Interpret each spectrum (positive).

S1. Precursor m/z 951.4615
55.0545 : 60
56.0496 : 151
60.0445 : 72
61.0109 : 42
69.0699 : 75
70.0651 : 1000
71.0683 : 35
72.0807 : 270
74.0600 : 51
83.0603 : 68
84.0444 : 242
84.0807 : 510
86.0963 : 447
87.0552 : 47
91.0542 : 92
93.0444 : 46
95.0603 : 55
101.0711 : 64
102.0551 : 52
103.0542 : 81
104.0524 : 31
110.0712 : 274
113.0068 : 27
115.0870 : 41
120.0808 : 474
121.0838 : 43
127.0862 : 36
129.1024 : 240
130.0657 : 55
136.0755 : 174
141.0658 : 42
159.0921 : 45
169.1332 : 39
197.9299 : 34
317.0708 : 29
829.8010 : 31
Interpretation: By mass alone: 136.0755 C8H10NO+, 130.0657 C9H8N+, 129.1024 C6H13N2O+, 120.0808 C8H10N+, 110.0712 C5H8N3+, 103.0542 C8H7+, 102.0551 C4H8NO2+, 101.0711 C4H9N2O+, 95.0603 C5H7N2+, 91.0542 C7H7+, 86.0963 C5H12N+, 84.0807 C5H10N+, 84.0444 C4H6NO+, 83.0603 C4H7N2+, 74.0600 C3H8NO+, 72.0807 C4H10N+, 70.0651 C4H8N+, 69.0699 C5H9+, 60.0445 C2H6NO+, 56.0496 C3H6N+, 55.0545 C4H7+. Often a marker: 136.0755 (tyrosine immonium), 120.0808 (phenylalanine immonium), 110.0712 (histidine immonium); isomers are possible. Formula: undetermined. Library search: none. tR 5.3 min.

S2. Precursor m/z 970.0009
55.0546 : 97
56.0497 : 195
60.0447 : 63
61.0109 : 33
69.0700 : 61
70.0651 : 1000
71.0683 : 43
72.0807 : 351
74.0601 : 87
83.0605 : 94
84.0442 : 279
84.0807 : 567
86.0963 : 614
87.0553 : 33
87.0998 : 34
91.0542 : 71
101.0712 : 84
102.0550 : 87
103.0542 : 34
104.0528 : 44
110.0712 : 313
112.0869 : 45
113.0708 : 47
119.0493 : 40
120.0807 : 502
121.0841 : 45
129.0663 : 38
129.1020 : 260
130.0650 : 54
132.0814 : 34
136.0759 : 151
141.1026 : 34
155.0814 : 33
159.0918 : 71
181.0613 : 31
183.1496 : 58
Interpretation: By mass alone: 159.0918 C10H11N2+, 136.0759 C8H10NO+, 130.0650 C9H8N+, 129.1020 C6H13N2O+, 120.0807 C8H10N+, 110.0712 C5H8N3+, 102.0550 C4H8NO2+, 101.0712 C4H9N2O+, 91.0542 C7H7+, 86.0963 C5H12N+, 84.0807 C5H10N+, 84.0442 C4H6NO+, 83.0605 C4H7N2+, 74.0601 C3H8NO+, 72.0807 C4H10N+, 70.0651 C4H8N+, 69.0700 C5H9+, 60.0447 C2H6NO+, 56.0497 C3H6N+, 55.0546 C4H7+. Often a marker: 136.0759 (tyrosine immonium), 120.0807 (phenylalanine immonium), 110.0712 (histidine immonium); isomers are possible. Formula: undetermined. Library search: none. tR 5.3 min.

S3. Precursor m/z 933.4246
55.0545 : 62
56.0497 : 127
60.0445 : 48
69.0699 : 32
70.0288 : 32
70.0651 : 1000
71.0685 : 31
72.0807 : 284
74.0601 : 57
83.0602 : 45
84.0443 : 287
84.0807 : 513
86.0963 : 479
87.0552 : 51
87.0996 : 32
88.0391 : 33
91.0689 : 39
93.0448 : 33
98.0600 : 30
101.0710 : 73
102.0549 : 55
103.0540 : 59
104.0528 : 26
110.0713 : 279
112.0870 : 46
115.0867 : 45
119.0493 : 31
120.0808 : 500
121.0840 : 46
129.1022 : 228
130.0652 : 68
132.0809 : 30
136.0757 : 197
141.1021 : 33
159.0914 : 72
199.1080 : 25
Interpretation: By mass alone: 159.0914 C10H11N2+, 136.0757 C8H10NO+, 130.0652 C9H8N+, 129.1022 C6H13N2O+, 120.0808 C8H10N+, 110.0713 C5H8N3+, 103.0540 C8H7+, 102.0549 C4H8NO2+, 101.0710 C4H9N2O+, 87.0552 C3H7N2O+, 86.0963 C5H12N+, 84.0807 C5H10N+, 84.0443 C4H6NO+, 74.0601 C3H8NO+, 72.0807 C4H10N+, 70.0651 C4H8N+, 56.0497 C3H6N+, 55.0545 C4H7+. Often a marker: 136.0757 (tyrosine immonium), 120.0808 (phenylalanine immonium), 110.0713 (histidine immonium); isomers are possible. Formula: undetermined. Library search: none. tR 5.3 min.

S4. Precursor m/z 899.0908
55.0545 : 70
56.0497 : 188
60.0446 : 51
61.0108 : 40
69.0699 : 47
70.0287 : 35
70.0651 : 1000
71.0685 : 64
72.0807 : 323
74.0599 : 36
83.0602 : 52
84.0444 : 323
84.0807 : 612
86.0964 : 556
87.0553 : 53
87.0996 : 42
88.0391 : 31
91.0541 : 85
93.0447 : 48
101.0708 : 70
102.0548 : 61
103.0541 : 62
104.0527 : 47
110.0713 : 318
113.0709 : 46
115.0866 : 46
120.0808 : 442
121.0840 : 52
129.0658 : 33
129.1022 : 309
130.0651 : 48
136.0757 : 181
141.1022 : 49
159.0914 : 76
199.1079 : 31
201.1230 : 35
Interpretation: By mass alone: 159.0914 C10H11N2+, 136.0757 C8H10NO+, 129.1022 C6H13N2O+, 120.0808 C8H10N+, 110.0713 C5H8N3+, 103.0541 C8H7+, 102.0548 C4H8NO2+, 101.0708 C4H9N2O+, 91.0541 C7H7+, 87.0553 C3H7N2O+, 86.0964 C5H12N+, 84.0807 C5H10N+, 84.0444 C4H6NO+, 83.0602 C4H7N2+, 72.0807 C4H10N+, 70.0651 C4H8N+, 60.0446 C2H6NO+, 56.0497 C3H6N+, 55.0545 C4H7+. Often a marker: 136.0757 (tyrosine immonium), 120.0808 (phenylalanine immonium), 110.0713 (histidine immonium); isomers are possible. Formula: undetermined. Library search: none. tR 5.3 min.

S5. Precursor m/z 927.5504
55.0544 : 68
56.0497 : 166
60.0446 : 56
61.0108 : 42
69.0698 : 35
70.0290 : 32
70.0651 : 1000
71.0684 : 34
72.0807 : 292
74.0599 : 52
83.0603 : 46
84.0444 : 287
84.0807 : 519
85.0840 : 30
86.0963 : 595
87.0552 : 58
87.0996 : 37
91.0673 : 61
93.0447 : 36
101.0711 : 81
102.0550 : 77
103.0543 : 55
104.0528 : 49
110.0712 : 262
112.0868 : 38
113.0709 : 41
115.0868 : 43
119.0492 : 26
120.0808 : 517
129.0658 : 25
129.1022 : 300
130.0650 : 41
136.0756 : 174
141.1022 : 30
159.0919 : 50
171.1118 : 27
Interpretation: By mass alone: 136.0756 C8H10NO+, 129.1022 C6H13N2O+, 120.0808 C8H10N+, 110.0712 C5H8N3+, 103.0543 C8H7+, 102.0550 C4H8NO2+, 101.0711 C4H9N2O+, 87.0552 C3H7N2O+, 86.0963 C5H12N+, 84.0807 C5H10N+, 84.0444 C4H6NO+, 74.0599 C3H8NO+, 72.0807 C4H10N+, 70.0651 C4H8N+, 60.0446 C2H6NO+, 56.0497 C3H6N+, 55.0544 C4H7+. Often a marker: 136.0756 (tyrosine immonium), 120.0808 (phenylalanine immonium), 110.0712 (histidine immonium); isomers are possible. Formula: undetermined. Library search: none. tR 5.3 min.

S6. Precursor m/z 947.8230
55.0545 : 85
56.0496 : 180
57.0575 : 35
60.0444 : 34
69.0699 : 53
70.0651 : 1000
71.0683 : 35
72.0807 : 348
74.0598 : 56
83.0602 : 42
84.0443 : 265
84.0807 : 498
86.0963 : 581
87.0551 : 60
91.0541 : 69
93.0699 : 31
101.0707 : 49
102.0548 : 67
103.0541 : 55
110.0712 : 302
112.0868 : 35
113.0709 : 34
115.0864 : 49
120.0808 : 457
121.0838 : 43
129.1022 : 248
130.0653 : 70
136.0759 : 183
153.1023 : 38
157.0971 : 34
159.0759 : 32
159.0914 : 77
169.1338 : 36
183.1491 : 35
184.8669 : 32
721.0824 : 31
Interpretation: By mass alone: 159.0914 C10H11N2+, 136.0759 C8H10NO+, 130.0653 C9H8N+, 129.1022 C6H13N2O+, 120.0808 C8H10N+, 110.0712 C5H8N3+, 103.0541 C8H7+, 102.0548 C4H8NO2+, 91.0541 C7H7+, 87.0551 C3H7N2O+, 86.0963 C5H12N+, 84.0807 C5H10N+, 84.0443 C4H6NO+, 74.0598 C3H8NO+, 72.0807 C4H10N+, 70.0651 C4H8N+, 69.0699 C5H9+, 56.0496 C3H6N+, 55.0545 C4H7+. Often a marker: 136.0759 (tyrosine immonium), 120.0808 (phenylalanine immonium), 110.0712 (histidine immonium); isomers are possible. Formula: undetermined. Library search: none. tR 5.3 min.

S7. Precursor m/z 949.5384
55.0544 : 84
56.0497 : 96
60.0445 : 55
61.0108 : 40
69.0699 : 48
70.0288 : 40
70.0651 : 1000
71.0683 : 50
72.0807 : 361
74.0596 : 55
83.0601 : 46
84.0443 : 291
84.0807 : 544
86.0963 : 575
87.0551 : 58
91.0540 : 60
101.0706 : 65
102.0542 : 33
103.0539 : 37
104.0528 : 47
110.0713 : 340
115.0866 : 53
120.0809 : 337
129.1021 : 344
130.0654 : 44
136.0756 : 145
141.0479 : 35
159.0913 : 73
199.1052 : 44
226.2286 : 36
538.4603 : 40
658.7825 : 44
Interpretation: By mass alone: 159.0913 C10H11N2+, 136.0756 C8H10NO+, 129.1021 C6H13N2O+, 120.0809 C8H10N+, 115.0866 C5H11N2O+, 110.0713 C5H8N3+, 101.0706 C4H9N2O+, 91.0540 C7H7+, 87.0551 C3H7N2O+, 86.0963 C5H12N+, 84.0807 C5H10N+, 84.0443 C4H6NO+, 74.0596 C3H8NO+, 72.0807 C4H10N+, 70.0651 C4H8N+, 60.0445 C2H6NO+, 56.0497 C3H6N+, 55.0544 C4H7+. Often a marker: 120.0809 (phenylalanine immonium), 110.0713 (histidine immonium), 86.0963 (leucine or isoleucine immonium); isomers are possible. Formula: undetermined. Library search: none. tR 5.3 min.

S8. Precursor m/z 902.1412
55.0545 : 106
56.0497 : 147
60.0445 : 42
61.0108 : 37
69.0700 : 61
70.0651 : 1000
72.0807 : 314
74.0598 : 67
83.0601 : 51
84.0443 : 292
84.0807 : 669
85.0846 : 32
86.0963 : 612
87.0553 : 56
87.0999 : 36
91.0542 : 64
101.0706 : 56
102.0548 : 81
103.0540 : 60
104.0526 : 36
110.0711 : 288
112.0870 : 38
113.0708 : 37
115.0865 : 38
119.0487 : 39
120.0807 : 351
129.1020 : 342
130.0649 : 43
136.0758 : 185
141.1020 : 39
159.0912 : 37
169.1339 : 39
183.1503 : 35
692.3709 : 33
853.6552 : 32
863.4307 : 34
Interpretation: By mass alone: 136.0758 C8H10NO+, 129.1020 C6H13N2O+, 120.0807 C8H10N+, 110.0711 C5H8N3+, 103.0540 C8H7+, 102.0548 C4H8NO2+, 101.0706 C4H9N2O+, 91.0542 C7H7+, 87.0553 C3H7N2O+, 86.0963 C5H12N+, 84.0807 C5H10N+, 84.0443 C4H6NO+, 83.0601 C4H7N2+, 74.0598 C3H8NO+, 72.0807 C4H10N+, 70.0651 C4H8N+, 69.0700 C5H9+, 56.0497 C3H6N+, 55.0545 C4H7+. Often a marker: 136.0758 (tyrosine immonium), 120.0807 (phenylalanine immonium), 110.0711 (histidine immonium); isomers are possible. Formula: undetermined. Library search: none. tR 5.3 min.

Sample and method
Sample origin: Mus musculus
MS platform: Q Exactive
Extract: 70% methanol
Material: liver
Project: BAAT knockout mouse metabolome
